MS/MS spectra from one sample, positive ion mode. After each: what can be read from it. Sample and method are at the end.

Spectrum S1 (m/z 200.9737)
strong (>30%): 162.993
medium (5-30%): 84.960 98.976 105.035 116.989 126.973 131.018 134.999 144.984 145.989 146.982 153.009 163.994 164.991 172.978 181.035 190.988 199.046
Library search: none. No confident formula. Losses from the precursor: CO to 172.978, C2H2O3 to 126.973. Eluted at 13 s.

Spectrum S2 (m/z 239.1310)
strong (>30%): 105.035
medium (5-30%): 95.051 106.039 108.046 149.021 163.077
Ion C13H19O4+, likely [M+H]+ of C13H18O4; structure open. (p = 0.81). Eluted at 91 s.
Peaks:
  95.051: C6H7O+
  105.035: C7H5O+
  163.077: C10H11O2+ (C3H8O2 lost)
Structure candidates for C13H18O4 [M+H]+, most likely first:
  1-(2-hydroxypropoxy)propan-2-yl benzoate, CC(O)COCC(C)OC(=O)c1ccccc1 8%
  2-(2-hydroxypropoxy)propyl benzoate, CC(O)COC(C)COC(=O)c1ccccc1 6%
  3-(3-hydroxypropoxy)propyl benzoate, O=C(OCCCOCCCO)c1ccccc1 6%
  1-(1-hydroxypropan-2-yloxy)propan-2-yl benzoate, CC(CO)OCC(C)OC(=O)c1ccccc1 3%
  2-(1-hydroxypropan-2-yloxy)propyl benzoate, CC(CO)OC(C)COC(=O)c1ccccc1 3%
  something else 74%

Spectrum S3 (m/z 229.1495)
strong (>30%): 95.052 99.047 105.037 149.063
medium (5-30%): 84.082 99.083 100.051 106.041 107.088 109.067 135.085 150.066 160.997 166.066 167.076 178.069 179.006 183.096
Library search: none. No confident formula. Fragments with one fitting formula: 107.088 C8H11+, 84.082 C5H10N+. Eluted at 151 s.

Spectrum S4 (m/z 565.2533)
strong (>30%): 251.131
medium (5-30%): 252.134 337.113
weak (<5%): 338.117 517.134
Tentative composition C24H38N4NaO10+. This ion alone may not settle the call. (p = 0.53). Eluted at 152 s.
Peaks:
  251.131: C15H15N4+

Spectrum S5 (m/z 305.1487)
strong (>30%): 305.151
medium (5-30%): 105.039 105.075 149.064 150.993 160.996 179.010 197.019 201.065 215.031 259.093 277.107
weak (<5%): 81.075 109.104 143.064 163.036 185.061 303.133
Tentative composition C19H22NaO2+. This ion alone may not settle the call. Eluted at 239 s.

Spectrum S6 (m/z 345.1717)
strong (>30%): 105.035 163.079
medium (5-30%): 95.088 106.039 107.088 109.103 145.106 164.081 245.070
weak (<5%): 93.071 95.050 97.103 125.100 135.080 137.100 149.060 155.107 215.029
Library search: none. No confident formula. Fragments with one fitting formula: 109.103 C8H13+, 95.088 C7H11+. Eluted at 350 s.

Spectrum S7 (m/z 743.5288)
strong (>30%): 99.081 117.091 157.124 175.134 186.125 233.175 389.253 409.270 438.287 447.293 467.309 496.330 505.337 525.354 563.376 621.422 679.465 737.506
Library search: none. No confident formula. Eluted at 642 s.

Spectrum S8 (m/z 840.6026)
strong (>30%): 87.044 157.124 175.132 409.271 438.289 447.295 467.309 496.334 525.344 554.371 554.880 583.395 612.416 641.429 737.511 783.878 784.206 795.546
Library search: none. No confident formula. Losses from the precursor: C2H7N to 795.546. Fragments with one fitting formula: 87.044 C4H7O2+. Eluted at 713 s.

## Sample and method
Source: Homo sapiens
MS platform: maXis
Preparation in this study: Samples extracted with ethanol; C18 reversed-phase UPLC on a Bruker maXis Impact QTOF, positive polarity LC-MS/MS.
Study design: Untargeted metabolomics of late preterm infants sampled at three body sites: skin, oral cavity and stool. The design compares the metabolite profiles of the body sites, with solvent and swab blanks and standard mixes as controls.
Clinical group: healthy late preterm infant
Material: oral cavity swab
Method: C18 RP-UPLC maXis Impact positive mode
MassIVE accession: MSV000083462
